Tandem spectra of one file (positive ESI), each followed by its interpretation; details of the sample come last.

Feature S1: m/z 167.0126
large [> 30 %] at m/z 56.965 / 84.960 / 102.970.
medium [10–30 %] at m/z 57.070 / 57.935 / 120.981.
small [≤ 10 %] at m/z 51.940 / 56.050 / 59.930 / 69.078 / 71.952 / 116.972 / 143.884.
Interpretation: Reads as inorganic or metal-containing ion. (p = 0.80). Eluted at 13.2 min.

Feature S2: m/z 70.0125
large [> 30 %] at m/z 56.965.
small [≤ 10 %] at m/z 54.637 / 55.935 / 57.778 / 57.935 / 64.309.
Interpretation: Reads as inorganic or metal-containing ion. (p = 0.80). Eluted at 13.3 min.

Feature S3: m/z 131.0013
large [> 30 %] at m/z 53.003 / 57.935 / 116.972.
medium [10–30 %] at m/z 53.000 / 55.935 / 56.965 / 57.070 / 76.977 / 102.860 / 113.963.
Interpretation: Reads as inorganic or metal-containing ion. (p = 0.80). Eluted at 13.2 min.

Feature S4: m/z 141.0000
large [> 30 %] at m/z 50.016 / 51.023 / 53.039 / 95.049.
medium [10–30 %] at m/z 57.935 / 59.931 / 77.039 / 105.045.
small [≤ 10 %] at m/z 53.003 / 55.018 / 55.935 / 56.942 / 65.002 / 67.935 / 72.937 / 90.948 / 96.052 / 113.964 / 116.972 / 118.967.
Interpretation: Composition C6H5O2S+; not identified further. (p = 0.99). Eluted at 13.2 min.
Fragment ions: 50.016 C4H2+• | 51.023 C4H3+ (loss of C2H2O2S) | 53.003 C3HO+ (loss of C3H4OS) | 53.039 C4H5+ (loss of C2O2S) | 65.002 C4HO+ (loss of C2H4OS) | 77.039 C6H5+ (loss of O2S)

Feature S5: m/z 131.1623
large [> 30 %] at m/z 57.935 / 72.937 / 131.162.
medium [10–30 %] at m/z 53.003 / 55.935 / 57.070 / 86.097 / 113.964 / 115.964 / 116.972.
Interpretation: Reads as inorganic or metal-containing ion. (p = 0.80). Eluted at 13.3 min.

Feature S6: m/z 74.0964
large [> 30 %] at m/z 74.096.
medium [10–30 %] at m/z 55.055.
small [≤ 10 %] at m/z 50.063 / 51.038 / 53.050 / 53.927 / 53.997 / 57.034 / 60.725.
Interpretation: Composition C4H12N+; not identified further. This scan alone may not settle the call. Eluted at 13.3 min.

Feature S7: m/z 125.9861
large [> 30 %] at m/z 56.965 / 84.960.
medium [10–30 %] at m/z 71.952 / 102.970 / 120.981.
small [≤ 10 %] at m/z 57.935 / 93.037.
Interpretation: Reads as inorganic or metal-containing ion. (p = 0.80). Eluted at 13.3 min.

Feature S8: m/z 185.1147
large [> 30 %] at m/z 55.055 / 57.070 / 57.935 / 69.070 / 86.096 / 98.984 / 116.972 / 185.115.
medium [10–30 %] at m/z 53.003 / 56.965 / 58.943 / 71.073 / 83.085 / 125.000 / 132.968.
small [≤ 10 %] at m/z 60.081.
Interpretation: Small ions: 60.081 C3H10N+, 57.070 C4H9+. Eluted at 13.2 min.

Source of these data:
Organism: Homo sapiens
Acquired on: Q Exactive
Study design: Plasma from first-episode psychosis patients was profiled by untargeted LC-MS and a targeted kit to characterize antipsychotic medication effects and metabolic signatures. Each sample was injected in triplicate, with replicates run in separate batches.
Material: plasma
Clinical group: first episode psychosis
Title: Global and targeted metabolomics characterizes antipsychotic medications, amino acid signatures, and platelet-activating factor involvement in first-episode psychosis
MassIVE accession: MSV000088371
